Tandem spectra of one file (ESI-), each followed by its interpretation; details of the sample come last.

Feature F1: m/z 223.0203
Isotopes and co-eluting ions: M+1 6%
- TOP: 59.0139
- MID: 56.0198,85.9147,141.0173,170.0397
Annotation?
Likely salt cluster ion: C6H9O6Na2-. This scan alone may not settle the call. Estimated probability 0.95. Observed at 603 s. Energy setting: 77.

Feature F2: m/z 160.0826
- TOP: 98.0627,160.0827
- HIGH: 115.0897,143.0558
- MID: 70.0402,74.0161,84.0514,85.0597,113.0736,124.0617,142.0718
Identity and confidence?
Precursor loses NH3 to 143.0558, H2O to 142.0718. No formula scored well. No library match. Observed at 600 s. Energy setting: 77.

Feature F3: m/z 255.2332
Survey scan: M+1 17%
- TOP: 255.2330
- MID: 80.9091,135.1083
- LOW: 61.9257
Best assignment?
Ion formula C16H31O2-; adduct and structure open. Observed at 599 s. Energy setting: 77.

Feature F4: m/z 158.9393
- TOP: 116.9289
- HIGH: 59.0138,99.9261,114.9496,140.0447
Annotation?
Reads as inorganic or metal-containing ion. Estimated probability 0.80. Observed at 599 s. Energy setting: 77.

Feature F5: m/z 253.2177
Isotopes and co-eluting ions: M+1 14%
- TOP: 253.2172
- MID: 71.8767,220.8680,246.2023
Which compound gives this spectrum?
Ion formula C16H29O2-; adduct and structure open. Observed at 600 s. Energy setting: 77.

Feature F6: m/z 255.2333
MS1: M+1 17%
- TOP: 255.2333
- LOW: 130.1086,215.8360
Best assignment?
Ion formula C16H31O2-; adduct and structure open. This scan alone may not settle the call. Observed at 602 s. Energy setting: 77.

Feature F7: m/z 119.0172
- TOP: 76.9703 [CHO2S- (loss of C3H6)],119.0172 [C4H7O2S- precursor]
- MID: 47.0767,52.0602,60.9752 [CHOS- (loss of C3H6O)]
Which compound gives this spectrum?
Best ion formula, uncertain: C4H7O2S-. This scan alone may not settle the call. Estimated probability 0.87. The spectrum may be mixed. Observed at 600 s. Energy setting: 77.

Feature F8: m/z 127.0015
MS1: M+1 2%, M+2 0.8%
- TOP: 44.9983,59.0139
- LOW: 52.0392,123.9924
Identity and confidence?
Likely salt cluster ion: C3H4O4Na-. Estimated probability 0.97. Observed at 604 s. Energy setting: 77.

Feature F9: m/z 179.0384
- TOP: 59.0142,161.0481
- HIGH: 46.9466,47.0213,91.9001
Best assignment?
C6H11O4S-; most likely C6H12O4S as [M-H]-. No structure assigned. Some main peaks are unassigned, so the spectrum may be mixed. The spectrum may be mixed. Observed at 600 s. Energy setting: 77.

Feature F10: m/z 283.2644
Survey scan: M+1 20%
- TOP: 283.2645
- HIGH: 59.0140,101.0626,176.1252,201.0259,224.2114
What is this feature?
C18H35O2-; most likely C18H36O2 as [M-H]-. No structure assigned. Observed at 599 s. Energy setting: 77.

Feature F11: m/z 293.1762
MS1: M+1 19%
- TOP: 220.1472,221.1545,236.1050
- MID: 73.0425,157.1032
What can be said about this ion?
Ranked ion formulas (unconfirmed): C17H25O4- (score 0.90, explains 79%). If right, neutral C15H22O2, [M+CH3COO]-. Assuming C17H25O4-: assigned ions: 221.1545 C14H21O2-, 157.1032 C12H13-. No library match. Observed at 597 s. Energy setting: 77.

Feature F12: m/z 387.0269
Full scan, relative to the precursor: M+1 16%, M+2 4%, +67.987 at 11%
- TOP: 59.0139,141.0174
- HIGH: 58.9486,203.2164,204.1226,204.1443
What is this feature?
Likely salt cluster ion: C10H15O10Na4-. Estimated probability 0.85. Observed at 597 s. Energy setting: 77.

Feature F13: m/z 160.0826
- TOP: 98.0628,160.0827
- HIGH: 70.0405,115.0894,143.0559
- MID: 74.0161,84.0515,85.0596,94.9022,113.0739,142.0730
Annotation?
Precursor loses NH3 to 143.0559, H2O to 142.0730. No formula scored well. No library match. Observed at 603 s. Energy setting: 77.

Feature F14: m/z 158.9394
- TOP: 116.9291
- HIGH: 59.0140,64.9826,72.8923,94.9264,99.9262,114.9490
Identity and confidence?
Reads as inorganic or metal-containing ion. Estimated probability 0.80. Observed at 602 s. Energy setting: 77.

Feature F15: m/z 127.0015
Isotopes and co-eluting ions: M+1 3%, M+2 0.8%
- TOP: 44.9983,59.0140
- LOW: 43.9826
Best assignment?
Likely salt cluster ion: C3H4O4Na-. This scan alone may not settle the call. Estimated probability 0.95. Observed at 601 s. Energy setting: 77.

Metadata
Mass spectrometer: Thermo Orbitrap Exploris 240
Run type: pooled QC
Sample: material: Bacterial cells
Project: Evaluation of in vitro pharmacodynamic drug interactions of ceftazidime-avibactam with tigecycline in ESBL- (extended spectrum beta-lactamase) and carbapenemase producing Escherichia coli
